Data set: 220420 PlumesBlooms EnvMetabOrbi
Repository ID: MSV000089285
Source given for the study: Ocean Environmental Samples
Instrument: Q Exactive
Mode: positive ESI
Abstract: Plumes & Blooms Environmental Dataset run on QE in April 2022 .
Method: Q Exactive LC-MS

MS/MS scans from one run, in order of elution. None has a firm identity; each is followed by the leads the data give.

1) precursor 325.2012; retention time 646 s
111.0441 Th, 6 <C6H7O2+> | 115.0394 Th, 3 |
121.1009 Th, 2 | 153.0549 Th, 8 <C8H9O3+ (loss of C10H20O2)> |
181.0499 Th, 6 <C9H9O4+ (loss of C9H20O)> | 181.1223 Th, 3 |
191.1069 Th, 5 <C12H15O2+ (loss of C6H14O3)> | 209.1175 Th, 100 <C12H17O3+ (loss of C6H12O2)> |
219.1023 Th, 2 | 237.1125 Th, 91 <C13H17O4+ (loss of C5H12O)> |
251.1282 Th, 3 | 269.1386 Th, 17 <C14H21O5+ (loss of C4H8)> |
293.1762 Th, 7 | 325.2023 Th, 5 <precursor>
Assignment: C18H29O5+; most likely C18H28O5 as [M+H]+. No structure assigned.

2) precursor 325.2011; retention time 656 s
95.0859 Th, 3 | 111.0442 Th, 5 <C6H7O2+> |
115.0389 Th, 3 | 149.0960 Th, 2 |
153.0543 Th, 8 <C8H9O3+ (loss of C10H20O2)> | 181.0495 Th, 5 <C9H9O4+ (loss of C9H20O)> |
181.1214 Th, 3 | 191.1063 Th, 5 <C12H15O2+ (loss of C6H14O3)> |
209.1174 Th, 100 <C12H17O3+ (loss of C6H12O2)> | 219.1017 Th, 2 |
237.1124 Th, 96 <C13H17O4+ (loss of C5H12O)> | 251.1284 Th, 4 <C14H19O4+ (loss of C4H10O)> |
265.1804 Th, 2 | 269.1385 Th, 22 <C14H21O5+ (loss of C4H8)> |
293.1744 Th, 11 <C17H25O4+ (loss of CH4O)> | 325.2014 Th, 6 <precursor>
Assignment: C18H29O5+; most likely C18H28O5 as [M+H]+. No structure assigned.

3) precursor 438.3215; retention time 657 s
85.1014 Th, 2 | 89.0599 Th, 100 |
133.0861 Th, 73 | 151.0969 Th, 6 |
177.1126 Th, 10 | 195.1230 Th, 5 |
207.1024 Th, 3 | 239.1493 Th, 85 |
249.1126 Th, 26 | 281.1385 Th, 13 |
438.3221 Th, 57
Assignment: By mass alone: 151.0969 C6H15O4+, 133.0861 C6H13O3+, 89.0599 C4H9O2+. Possible markers: 133.0861 (polyethylene glycol unit), 89.0599 (polyethylene glycol unit).

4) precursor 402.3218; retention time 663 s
81.0701 Th, 23 <C6H9+> | 93.0699 Th, 11 <C7H9+> |
95.0855 Th, 17 <C7H11+> | 107.0855 Th, 12 <C8H11+> |
109.1013 Th, 7 <C8H13+> | 111.0442 Th, 12 <C6H7O2+> |
111.1167 Th, 8 <C8H15+> | 121.1013 Th, 25 <C9H13+> |
135.1168 Th, 7 <C10H15+> | 139.1118 Th, 33 <C9H15O+> |
185.1174 Th, 19 <C10H17O3+> | 203.1278 Th, 39 <C10H19O4+ (loss of C12H25NO)> |
255.1591 Th, 44 | 265.2530 Th, 21 <C18H33O+ (loss of C4H11NO4)> |
293.2476 Th, 24 <C19H33O2+ (loss of C3H11NO3)> | 303.2332 Th, 27 <C20H31O2+ (loss of C2H13NO3)> |
314.1077 Th, 7 | 314.1630 Th, 13 |
314.2000 Th, 10 | 321.2429 Th, 92 <C20H33O3+ (loss of C2H11NO2)> |
339.2533 Th, 100 <C20H35O4+ (loss of C2H9NO)> | 353.2672 Th, 11
Assignment: C22H44NO5+; most likely C22H40O5 as [M+NH4]+. No structure assigned.
Candidates for C22H40O5 [M+NH4]+, with the chance of each: 10-dodecanoyloxy-10-oxodecanoic acid, CCCCCCCCCCCC(=O)OC(=O)CCCCCCCCC(=O)O (8%); CCCCCCCCOC(=O)CCCCCCCCC(=O)OCC=CCO (in silico) (5%); 1-O-octyl 10-O-(3-oxobutan-2-yl) decanedioate, CCCCCCCCOC(=O)CCCCCCCCC(=O)OC(C)C(C)=O (4%); not listed (83%)

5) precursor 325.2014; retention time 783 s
111.0442 Th, 5 <C6H7O2+> | 115.0391 Th, 3 |
153.0548 Th, 6 <C8H9O3+ (loss of C10H20O2)> | 181.0495 Th, 6 <C9H9O4+ (loss of C9H20O)> |
181.1224 Th, 3 | 191.1067 Th, 6 <C12H15O2+ (loss of C6H14O3)> |
209.1174 Th, 100 <C12H17O3+ (loss of C6H12O2)> | 219.1021 Th, 3 |
237.1124 Th, 94 <C13H17O4+ (loss of C5H12O)> | 251.1279 Th, 3 |
269.1386 Th, 23 <C14H21O5+ (loss of C4H8)> | 293.1750 Th, 8 <C17H25O4+ (loss of CH4O)> |
314.2092 Th, 2 | 325.2016 Th, 7 <precursor>
Assignment: C18H29O5+; most likely C18H28O5 as [M+H]+. No structure assigned.

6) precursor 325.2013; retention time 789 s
111.0441 Th, 6 <C6H7O2+> | 115.0391 Th, 3 |
153.0548 Th, 10 <C8H9O3+ (loss of C10H20O2)> | 181.0493 Th, 6 <C9H9O4+ (loss of C9H20O)> |
181.1223 Th, 3 | 191.1062 Th, 5 <C12H15O2+ (loss of C6H14O3)> |
209.1174 Th, 100 <C12H17O3+ (loss of C6H12O2)> | 219.1012 Th, 4 |
237.1124 Th, 85 <C13H17O4+ (loss of C5H12O)> | 251.1283 Th, 3 |
269.1385 Th, 22 <C14H21O5+ (loss of C4H8)> | 293.1747 Th, 10 <C17H25O4+ (loss of CH4O)> |
325.2012 Th, 4 <precursor>
Assignment: C18H29O5+; most likely C18H28O5 as [M+H]+. No structure assigned.

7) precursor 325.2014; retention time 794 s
111.0441 Th, 4 <C6H7O2+> | 115.0392 Th, 4 |
153.0546 Th, 8 <C8H9O3+ (loss of C10H20O2)> | 181.0494 Th, 5 <C9H9O4+ (loss of C9H20O)> |
181.1223 Th, 3 | 191.1066 Th, 5 <C12H15O2+ (loss of C6H14O3)> |
209.1175 Th, 100 <C12H17O3+ (loss of C6H12O2)> | 219.1021 Th, 3 |
237.1125 Th, 91 <C13H17O4+ (loss of C5H12O)> | 251.1288 Th, 3 |
269.1388 Th, 17 <C14H21O5+ (loss of C4H8)> | 293.1750 Th, 9 <C17H25O4+ (loss of CH4O)> |
314.0667 Th, 2 | 325.2004 Th, 6 <precursor>
Assignment: C18H29O5+; most likely C18H28O5 as [M+H]+. No structure assigned.

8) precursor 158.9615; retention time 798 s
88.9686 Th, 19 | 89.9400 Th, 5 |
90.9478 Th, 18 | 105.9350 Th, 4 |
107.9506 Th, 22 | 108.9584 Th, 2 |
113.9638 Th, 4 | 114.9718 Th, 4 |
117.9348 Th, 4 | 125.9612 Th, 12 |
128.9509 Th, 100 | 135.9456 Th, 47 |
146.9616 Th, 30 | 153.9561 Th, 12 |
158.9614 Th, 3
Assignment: Likely inorganic or metal-containing ion.
